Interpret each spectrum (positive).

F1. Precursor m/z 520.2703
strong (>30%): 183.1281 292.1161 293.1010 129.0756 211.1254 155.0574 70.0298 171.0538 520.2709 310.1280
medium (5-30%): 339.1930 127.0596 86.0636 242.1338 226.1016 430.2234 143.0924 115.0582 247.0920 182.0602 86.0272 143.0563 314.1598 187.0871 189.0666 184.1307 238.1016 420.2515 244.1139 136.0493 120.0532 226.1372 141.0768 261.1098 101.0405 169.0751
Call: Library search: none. No confident formula. Fragments with one fitting formula: 143.0924 C5H11N4O+, 141.0768 C5H9N4O+. Retention 2.4 min.

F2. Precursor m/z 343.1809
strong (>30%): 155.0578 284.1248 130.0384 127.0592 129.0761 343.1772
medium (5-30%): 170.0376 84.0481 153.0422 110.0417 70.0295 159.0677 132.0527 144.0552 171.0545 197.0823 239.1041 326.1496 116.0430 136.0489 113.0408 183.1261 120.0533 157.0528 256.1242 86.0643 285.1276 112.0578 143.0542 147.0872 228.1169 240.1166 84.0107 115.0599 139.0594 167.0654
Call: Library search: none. No confident formula. Retention 1.1 min.

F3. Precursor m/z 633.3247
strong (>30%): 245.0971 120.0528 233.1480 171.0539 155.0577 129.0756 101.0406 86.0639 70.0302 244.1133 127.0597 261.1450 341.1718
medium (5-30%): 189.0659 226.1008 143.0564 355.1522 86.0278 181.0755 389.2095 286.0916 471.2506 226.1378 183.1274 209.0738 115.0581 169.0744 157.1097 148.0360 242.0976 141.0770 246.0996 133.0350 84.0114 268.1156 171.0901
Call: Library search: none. No confident formula. Fragments with one fitting formula: 141.0770 C5H9N4O+. Retention 2.7 min.

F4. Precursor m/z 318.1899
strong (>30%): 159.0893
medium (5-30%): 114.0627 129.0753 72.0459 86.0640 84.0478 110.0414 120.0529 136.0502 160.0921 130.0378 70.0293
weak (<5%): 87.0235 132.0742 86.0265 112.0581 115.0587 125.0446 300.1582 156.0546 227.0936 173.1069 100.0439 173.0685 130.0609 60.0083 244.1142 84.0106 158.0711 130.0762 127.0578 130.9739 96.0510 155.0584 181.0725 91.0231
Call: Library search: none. No confident formula. Fragments with one fitting formula: 136.0502 C6H6N3O+, 70.0293 C3H4NO+. Retention 2.1 min.

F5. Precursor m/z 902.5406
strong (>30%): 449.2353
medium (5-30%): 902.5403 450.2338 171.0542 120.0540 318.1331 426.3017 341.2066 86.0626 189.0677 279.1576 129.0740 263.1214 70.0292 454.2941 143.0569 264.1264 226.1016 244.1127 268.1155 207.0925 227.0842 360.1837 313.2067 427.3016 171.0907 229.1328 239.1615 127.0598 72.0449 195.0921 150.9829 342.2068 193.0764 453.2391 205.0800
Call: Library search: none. No confident formula. Fragments with one fitting formula: 72.0449 C3H6NO+, 70.0292 C3H4NO+. Retention 4.1 min.

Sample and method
Species: Propionibacterium sp.
MS platform: impact HD
Preparation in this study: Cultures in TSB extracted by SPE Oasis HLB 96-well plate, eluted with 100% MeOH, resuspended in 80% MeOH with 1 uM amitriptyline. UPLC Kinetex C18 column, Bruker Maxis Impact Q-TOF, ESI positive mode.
Setting: human skin isolate
Material: culture extract of skin isolate
Extract: SPE HLB, 100% MeOH elution
Medium: TSB
Project: Human Skin Microbiome Isolates
Repository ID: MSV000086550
